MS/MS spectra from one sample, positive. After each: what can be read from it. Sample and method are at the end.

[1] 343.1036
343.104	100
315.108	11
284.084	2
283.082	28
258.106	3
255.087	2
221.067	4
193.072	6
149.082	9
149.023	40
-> Ion formula probably C16H15N4O5+. Retention time: 148 s.

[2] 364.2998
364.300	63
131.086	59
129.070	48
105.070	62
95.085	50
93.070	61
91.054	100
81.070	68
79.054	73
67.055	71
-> Tentative formulas, best first: C26H38N+ 0.88. Fragments with one fitting formula: 131.086 C10H11+, 105.070 C8H9+, 95.085 C7H11+, 93.070 C7H9+, 91.054 C7H7+, 81.070 C6H9+, 79.054 C6H7+, 67.055 C5H7+. Commonly read as 91.054 (benzyl or tropylium), though other structures fit. Retention time: 149 s.

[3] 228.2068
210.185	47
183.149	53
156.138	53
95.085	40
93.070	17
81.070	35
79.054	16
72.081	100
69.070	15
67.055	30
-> Composition C12H26N3O+; not identified further. This scan alone may not settle the call. Retention time: 151 s.

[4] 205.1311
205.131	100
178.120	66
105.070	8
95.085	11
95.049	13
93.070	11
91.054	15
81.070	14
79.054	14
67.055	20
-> Ion formula probably C10H18N2NaO+. This scan alone may not settle the call. Retention time: 152 s.

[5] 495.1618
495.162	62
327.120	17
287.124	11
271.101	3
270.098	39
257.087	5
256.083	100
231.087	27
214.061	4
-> Ion formula probably C25H28NaO9+. This ion alone may not settle the call. Some main peaks are unassigned, so the spectrum may be mixed. Retention time: 153 s.

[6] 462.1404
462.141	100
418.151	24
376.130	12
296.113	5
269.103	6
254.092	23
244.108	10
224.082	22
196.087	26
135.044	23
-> Precursor loses CO2 to 418.151. Retention time: 154 s.

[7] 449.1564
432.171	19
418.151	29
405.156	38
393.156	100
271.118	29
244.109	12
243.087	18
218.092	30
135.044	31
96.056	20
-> Likely formula C22H20N6O5 ([M+H]+, ion C22H21N6O5+). This scan alone may not settle the call. Retention time: 155 s.

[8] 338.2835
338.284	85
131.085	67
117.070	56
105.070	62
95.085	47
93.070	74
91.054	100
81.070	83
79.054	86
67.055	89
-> Tentative formulas, best first: C24H36N+ 0.87. Fragments with one fitting formula: 131.085 C10H11+, 117.070 C9H9+, 105.070 C8H9+, 93.070 C7H9+, 91.054 C7H7+, 81.070 C6H9+, 79.054 C6H7+, 67.055 C5H7+. Commonly read as 91.054 (benzyl or tropylium), though other structures fit. Retention time: 156 s.

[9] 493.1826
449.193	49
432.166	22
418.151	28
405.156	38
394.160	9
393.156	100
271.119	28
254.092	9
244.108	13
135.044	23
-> Precursor loses CO2 to 449.193, C2H5NO2 to 418.151. Retention time: 156 s.

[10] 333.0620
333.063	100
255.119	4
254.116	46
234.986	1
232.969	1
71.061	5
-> Composition C12H14N4NaO4S+; not identified further. This ion alone may not settle the call. Retention time: 157 s.

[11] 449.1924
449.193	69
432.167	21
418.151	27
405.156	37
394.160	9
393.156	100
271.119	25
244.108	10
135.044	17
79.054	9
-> Likely formula C23H24N6O4 ([M+H]+, ion C23H25N6O4+). Retention time: 157 s.

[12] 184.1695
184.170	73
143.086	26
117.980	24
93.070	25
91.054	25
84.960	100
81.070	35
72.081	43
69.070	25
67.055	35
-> Ion formula probably C11H22NO+. Retention time: 159 s.

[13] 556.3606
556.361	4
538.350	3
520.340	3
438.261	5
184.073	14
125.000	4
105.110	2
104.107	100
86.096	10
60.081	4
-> A weak lead: LPC 18:0;O2, C26H54NO9P, [M+H]+. Retention time: 159 s.

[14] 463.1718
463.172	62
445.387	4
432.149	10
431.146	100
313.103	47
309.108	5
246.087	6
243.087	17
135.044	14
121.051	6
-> Precursor loses CH4O to 431.146. Retention time: 162 s.

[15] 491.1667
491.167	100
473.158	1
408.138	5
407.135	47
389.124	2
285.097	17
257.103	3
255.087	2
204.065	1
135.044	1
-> No annotation. Retention time: 162 s.

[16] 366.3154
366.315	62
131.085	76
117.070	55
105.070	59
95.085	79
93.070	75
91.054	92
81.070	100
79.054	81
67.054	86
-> Tentative formulas, best first: C26H40N+ 0.87. Fragments with one fitting formula: 131.085 C10H11+, 105.070 C8H9+, 95.085 C7H11+, 93.070 C7H9+, 91.054 C7H7+, 81.070 C6H9+, 79.054 C6H7+, 67.054 C5H7+. Commonly read as 91.054 (benzyl or tropylium), though other structures fit. Retention time: 163 s.

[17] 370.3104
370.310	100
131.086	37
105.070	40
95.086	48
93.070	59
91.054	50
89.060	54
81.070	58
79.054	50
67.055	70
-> Ion formula probably C25H40NO+. Retention time: 164 s.

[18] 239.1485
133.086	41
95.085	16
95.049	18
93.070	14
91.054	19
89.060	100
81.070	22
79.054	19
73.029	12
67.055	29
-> [M+H]+ of C10H22O6, probably pentaethylene glycol, OCCOCCOCCOCCOCCO. Retention time: 165 s.
Chance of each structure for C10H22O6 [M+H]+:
- pentaethylene glycol, OCCOCCOCCOCCOCCO, p=0.76
- not listed, p=0.24

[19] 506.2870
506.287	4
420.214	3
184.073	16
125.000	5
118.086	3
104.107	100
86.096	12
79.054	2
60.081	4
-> A weak lead: PC 16:1;O, C24H46NO9P, [M+H-H2O]+. Retention time: 165 s.

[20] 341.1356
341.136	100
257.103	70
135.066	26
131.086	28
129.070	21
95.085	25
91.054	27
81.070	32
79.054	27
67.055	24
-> Ion formula probably C16H17N6O3+. This scan alone may not settle the call. Retention time: 166 s.
Chance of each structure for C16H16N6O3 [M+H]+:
- clathridimine, CN1C(=N)NC(=Nc2nc(Cc3ccc4c(c3)OCO4)cn2C)C1=O, p=0.16
- Cc1noc(CNc2ncc(Cc3ccc4c(c3)OCO4)c(N)n2)n1 (in silico), p=0.03
- not listed, p=0.81

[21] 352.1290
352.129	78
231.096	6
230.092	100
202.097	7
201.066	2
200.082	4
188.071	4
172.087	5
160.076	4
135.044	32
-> Ion formula probably C19H18N3O4+. Retention time: 168 s.
Chance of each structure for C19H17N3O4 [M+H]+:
- Cc1ccccc1-n1c(=O)cc(NCc2ccc3c(c2)OCO3)[nH]c1=O, p=0.12
- not listed, p=0.88

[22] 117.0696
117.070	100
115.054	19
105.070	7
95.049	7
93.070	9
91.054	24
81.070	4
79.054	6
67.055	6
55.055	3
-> Composition C9H9+; not identified further. Retention time: 168 s.

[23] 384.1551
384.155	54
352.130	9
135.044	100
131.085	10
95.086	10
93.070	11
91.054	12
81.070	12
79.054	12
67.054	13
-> Tentative formulas, best first: C20H22N3O5+ 0.58. The first would be C20H21N3O5 as [M+H]+. Fragments with one fitting formula: 131.085 C10H11+, 95.086 C7H11+, 93.070 C7H9+, 91.054 C7H7+, 81.070 C6H9+, 79.054 C6H7+, 67.054 C5H7+. Retention time: 170 s.

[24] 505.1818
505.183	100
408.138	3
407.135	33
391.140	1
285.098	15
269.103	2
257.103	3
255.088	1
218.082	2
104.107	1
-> Tentative formulas, best first: C25H33N2O5S2+ 0.11. Retention time: 171 s.

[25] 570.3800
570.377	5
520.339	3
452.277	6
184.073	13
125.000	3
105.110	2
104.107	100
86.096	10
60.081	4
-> Tentative formulas, best first: C34H52NO6+ 0.21. Fragments with one fitting formula: 104.107 C5H14NO+, 86.096 C5H12N+. Commonly read as 104.107 (choline), though other structures fit. Retention time: 172 s.

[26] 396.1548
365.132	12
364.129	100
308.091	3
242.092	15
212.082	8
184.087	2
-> Tentative formulas, best first: C21H22N3O5+ 0.81. The first would be C21H21N3O5 as [M+H]+. Precursor loses CH4O to 364.129. Retention time: 172 s.

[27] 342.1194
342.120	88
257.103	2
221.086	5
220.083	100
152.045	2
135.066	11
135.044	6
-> Tentatively clathridine A, CN1C(=O)N=C(Nc2nc(Cc3ccc4c(c3)OCO4)cn2C)C1=O or a related isomer (C16H15N5O4, [M+H]+). Retention time: 173 s.
Chance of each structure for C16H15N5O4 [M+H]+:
- clathridine A, CN1C(=O)N=C(Nc2nc(Cc3ccc4c(c3)OCO4)cn2C)C1=O, p=0.41
- CNC1=NC(=Nc2nc(Cc3ccc4c(c3)OCO4)cn2C)C(=O)O1, p=0.20
- not listed, p=0.39

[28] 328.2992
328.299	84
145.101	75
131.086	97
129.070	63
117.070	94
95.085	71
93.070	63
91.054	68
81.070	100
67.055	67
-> Ion formula probably C23H38N+. Retention time: 174 s.
Chance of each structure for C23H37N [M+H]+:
- CCC=CCC=CCC=CCC=CCC=CCC=CCCCCN (in silico), p=0.18
- not listed, p=0.82

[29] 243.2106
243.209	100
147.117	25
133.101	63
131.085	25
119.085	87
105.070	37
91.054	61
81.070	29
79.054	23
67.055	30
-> Tentative formulas, best first: C18H27+ 0.84. Fragments with one fitting formula: 147.117 C11H15+, 133.101 C10H13+, 131.085 C10H11+, 119.085 C9H11+, 105.070 C8H9+, 91.054 C7H7+, 81.070 C6H9+, 67.055 C5H7+. Commonly read as 91.054 (benzyl or tropylium), though other structures fit. Retention time: 184 s.

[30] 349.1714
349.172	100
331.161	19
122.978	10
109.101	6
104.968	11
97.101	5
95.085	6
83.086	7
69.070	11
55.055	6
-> Precursor loses H2O to 331.161. Fragments with one fitting formula: 109.101 C8H13+, 97.101 C7H13+, 95.085 C7H11+, 83.086 C6H11+, 69.070 C5H9+, 55.055 C4H7+. Retention time: 185 s.

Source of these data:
Source given for the study: environmental samples
MS platform: Q Exactive
Preparation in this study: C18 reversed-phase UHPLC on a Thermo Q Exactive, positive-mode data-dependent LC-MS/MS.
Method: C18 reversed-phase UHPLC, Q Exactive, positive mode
Project: EMP 500 Metabolomics
